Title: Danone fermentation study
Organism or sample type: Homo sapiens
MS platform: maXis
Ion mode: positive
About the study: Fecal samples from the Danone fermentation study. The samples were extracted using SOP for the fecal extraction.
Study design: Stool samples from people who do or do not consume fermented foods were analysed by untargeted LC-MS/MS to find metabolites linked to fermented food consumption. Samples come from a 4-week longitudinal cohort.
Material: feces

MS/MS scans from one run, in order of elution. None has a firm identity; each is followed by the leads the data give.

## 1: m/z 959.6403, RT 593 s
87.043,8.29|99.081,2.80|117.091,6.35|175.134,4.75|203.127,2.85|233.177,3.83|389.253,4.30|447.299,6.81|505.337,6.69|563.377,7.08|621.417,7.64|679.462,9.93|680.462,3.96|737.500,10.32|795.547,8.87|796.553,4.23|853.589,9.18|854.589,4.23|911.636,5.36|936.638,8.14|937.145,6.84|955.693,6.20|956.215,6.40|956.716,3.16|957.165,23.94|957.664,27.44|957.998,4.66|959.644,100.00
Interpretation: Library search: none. Formula: undetermined. Losses from the precursor: CH4S to 911.636. By mass alone: 117.091 C6H13O2+.

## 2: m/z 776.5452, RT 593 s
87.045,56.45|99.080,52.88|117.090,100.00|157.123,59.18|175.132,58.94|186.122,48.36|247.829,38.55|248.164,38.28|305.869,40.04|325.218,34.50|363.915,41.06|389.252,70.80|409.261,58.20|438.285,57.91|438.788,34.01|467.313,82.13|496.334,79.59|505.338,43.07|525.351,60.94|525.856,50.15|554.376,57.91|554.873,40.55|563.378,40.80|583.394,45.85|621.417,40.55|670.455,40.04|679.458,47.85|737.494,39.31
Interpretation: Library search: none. Formula: undetermined. By mass alone: 157.123 C9H17O2+, 99.080 C6H11O+.

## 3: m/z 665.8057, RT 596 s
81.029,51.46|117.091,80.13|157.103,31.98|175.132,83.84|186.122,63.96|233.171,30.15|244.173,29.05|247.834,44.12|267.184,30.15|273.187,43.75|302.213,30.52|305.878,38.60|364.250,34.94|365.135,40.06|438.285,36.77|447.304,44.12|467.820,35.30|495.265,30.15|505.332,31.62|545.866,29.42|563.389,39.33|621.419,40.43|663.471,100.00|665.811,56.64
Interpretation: Reads as inorganic or metal-containing ion. This scan alone may not settle the call.

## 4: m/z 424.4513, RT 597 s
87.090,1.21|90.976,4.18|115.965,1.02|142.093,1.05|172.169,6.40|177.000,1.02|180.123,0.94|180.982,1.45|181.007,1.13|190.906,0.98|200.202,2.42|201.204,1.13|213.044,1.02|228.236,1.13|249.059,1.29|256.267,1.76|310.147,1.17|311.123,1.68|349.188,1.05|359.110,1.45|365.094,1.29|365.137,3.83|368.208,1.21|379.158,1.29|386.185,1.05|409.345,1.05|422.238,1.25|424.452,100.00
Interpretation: Tentative composition C28H58NO+. This scan alone may not settle the call.

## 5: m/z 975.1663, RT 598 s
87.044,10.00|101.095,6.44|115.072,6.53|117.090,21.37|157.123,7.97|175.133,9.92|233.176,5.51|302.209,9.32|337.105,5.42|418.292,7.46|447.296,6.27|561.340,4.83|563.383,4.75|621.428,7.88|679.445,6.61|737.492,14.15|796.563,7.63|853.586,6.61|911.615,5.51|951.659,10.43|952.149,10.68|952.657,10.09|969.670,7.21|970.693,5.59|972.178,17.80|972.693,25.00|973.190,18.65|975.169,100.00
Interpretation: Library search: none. Formula: undetermined. By mass alone: 157.123 C9H17O2+, 87.044 C4H7O2+.

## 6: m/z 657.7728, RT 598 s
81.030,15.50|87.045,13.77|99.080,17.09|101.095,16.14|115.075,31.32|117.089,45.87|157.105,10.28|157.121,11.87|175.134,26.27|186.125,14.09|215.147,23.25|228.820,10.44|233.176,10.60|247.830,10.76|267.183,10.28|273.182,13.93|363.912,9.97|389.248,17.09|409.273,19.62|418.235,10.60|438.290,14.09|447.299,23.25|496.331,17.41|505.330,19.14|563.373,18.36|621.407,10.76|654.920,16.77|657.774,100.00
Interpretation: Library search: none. Formula: undetermined. By mass alone: 115.075 C6H11O2+, 99.080 C6H11O+.

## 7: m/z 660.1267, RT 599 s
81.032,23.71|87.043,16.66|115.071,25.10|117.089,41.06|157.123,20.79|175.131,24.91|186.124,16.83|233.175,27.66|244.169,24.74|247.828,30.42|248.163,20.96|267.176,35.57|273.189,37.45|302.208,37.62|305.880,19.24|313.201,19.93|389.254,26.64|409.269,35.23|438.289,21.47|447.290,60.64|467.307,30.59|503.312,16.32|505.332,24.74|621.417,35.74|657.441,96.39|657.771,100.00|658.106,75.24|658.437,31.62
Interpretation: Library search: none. Formula: undetermined. By mass alone: 157.123 C9H17O2+.

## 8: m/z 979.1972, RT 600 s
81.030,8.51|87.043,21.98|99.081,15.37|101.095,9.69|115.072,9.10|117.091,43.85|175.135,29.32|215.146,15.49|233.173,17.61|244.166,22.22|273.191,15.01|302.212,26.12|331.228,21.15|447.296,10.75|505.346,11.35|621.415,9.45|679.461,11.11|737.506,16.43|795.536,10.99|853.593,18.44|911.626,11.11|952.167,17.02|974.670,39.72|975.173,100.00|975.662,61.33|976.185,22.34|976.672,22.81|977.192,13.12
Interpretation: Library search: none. Formula: undetermined. By mass alone: 117.091 C6H13O2+, 99.081 C6H11O+.
